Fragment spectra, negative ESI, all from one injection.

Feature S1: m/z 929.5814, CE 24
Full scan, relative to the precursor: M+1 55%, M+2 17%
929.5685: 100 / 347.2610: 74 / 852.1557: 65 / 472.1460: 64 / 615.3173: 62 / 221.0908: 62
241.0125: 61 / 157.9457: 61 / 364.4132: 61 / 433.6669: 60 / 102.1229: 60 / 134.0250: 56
Ion formula probably C49H86O14P-. This scan alone may not settle the call. Some main peaks are unassigned, so the spectrum may be mixed. tR 10.2 min.

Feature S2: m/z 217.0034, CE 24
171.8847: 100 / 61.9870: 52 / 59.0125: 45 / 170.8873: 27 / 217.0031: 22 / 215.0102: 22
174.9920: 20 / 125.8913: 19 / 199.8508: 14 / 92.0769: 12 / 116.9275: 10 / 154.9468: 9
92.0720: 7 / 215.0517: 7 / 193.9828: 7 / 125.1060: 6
No confident formula. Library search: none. The spectrum may be mixed. tR 10.4 min.

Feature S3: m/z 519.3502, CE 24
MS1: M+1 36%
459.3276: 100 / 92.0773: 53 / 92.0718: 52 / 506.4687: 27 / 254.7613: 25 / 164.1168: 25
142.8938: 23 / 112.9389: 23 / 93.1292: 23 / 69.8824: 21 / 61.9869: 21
Neutral losses: C2H4O2 to 459.3276. No confident formula. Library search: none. tR 10.5 min.

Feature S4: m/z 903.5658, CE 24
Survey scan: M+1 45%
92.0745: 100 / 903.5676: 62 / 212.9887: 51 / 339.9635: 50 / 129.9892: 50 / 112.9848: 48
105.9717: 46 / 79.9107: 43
Composition C47H84O14P-; not identified further. This scan alone may not settle the call. tR 10.5 min.

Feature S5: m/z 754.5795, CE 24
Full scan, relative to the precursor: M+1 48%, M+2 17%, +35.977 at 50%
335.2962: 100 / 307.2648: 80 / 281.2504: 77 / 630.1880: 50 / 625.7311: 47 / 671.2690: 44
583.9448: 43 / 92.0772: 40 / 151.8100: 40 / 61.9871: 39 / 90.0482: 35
Composition C43H81NO7P-; not identified further. This scan alone may not settle the call. tR 10.7 min.

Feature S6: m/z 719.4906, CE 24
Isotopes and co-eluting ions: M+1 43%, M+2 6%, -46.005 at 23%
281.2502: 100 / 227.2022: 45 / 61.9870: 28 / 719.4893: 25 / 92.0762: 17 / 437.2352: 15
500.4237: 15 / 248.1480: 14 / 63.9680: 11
Ion formula probably C38H72O10P-. tR 10.8 min.
Fragment ions: 719.4893: C38H72O10P- (precursor); 500.4237: C33H56O3-•; 281.2502: C18H33O2-; 227.2022: C14H27O2-

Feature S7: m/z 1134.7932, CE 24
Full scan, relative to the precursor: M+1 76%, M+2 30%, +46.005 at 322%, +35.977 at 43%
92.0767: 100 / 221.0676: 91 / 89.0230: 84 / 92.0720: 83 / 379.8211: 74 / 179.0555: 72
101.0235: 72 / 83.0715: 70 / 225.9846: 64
C60H112NO18-; most likely C60H113NO18 as [M-H]-. No structure assigned. tR 10.9 min.

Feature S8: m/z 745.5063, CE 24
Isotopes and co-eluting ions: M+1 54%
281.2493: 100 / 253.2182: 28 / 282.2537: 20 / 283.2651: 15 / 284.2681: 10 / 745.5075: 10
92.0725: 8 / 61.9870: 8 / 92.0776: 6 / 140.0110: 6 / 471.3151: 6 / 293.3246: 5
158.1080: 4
C40H74O10P-; most likely C40H75O10P as [M-H]-. No structure assigned. Class: Glycerophospholipids. This scan alone may not settle the call. tR 10.9 min.
Fragment ions: 745.5075: C40H74O10P- (precursor); 283.2651: C18H35O2-; 281.2493: C18H33O2-; 253.2182: C16H29O2-

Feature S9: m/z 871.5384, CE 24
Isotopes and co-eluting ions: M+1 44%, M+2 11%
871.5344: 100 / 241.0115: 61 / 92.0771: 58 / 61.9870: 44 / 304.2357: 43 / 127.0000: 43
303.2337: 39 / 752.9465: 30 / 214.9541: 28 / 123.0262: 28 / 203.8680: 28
Ion formula probably C46H80O13P-. tR 10.9 min.

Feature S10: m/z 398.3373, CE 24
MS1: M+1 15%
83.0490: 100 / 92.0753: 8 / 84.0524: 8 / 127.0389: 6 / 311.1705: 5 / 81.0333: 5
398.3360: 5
Composition C24H45O4-; not identified further. The selected precursor is its M+1 isotope peak. tR 10.9 min.

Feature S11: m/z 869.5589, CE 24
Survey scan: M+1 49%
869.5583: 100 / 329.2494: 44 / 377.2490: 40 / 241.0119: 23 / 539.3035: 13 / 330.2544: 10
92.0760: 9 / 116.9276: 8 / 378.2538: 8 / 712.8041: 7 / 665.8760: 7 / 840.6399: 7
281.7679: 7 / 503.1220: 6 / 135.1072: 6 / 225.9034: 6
Composition C47H82O12P-; not identified further. Class: Glycerophospholipids. This scan alone may not settle the call. tR 11.0 min.
Fragment ions: 869.5583: C47H82O12P- (precursor); 377.2490: C26H33O2-; 329.2494: C22H33O2-; 241.0119: C6H10O8P-

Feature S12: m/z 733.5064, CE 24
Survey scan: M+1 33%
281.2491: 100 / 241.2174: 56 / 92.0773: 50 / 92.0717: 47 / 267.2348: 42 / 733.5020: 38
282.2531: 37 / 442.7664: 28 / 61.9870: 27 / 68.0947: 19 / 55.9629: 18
Ion formula probably C39H74O10P-. tR 11.1 min.

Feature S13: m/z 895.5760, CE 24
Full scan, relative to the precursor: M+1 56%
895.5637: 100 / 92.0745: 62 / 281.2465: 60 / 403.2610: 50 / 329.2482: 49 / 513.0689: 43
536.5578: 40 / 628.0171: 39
Composition C49H84O12P-; not identified further. This scan alone may not settle the call. tR 11.1 min.

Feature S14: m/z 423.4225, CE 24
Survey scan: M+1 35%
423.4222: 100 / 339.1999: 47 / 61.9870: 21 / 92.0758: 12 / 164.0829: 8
Ion formula probably C28H55O2-. tR 11.3 min.

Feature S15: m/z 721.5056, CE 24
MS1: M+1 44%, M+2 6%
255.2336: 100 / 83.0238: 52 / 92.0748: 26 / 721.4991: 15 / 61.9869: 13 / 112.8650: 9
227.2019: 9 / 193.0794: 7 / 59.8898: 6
Ion formula probably C38H74O10P-. tR 11.3 min.
Fragment ions: 721.4991: C38H74O10P- (precursor); 255.2336: C16H31O2-; 227.2019: C14H27O2-

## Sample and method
Species: Homo sapiens
Acquired on: Thermo Q Exactive Orbitrap
Study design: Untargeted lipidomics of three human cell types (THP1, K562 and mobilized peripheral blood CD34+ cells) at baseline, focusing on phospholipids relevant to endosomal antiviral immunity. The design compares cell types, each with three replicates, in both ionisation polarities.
Run details: genotype: IFITM3 overexpression; material: cultured cells; strain: THP1; chromatography: Reversed phase; ACQUITY UPLC HSS T3 (150 x 2.1mm,1.8um); group: THP1 Oe-IFITM3
Dataset: IFN-inducible phospholipid levels govern endosomal antiviral immunity
Repository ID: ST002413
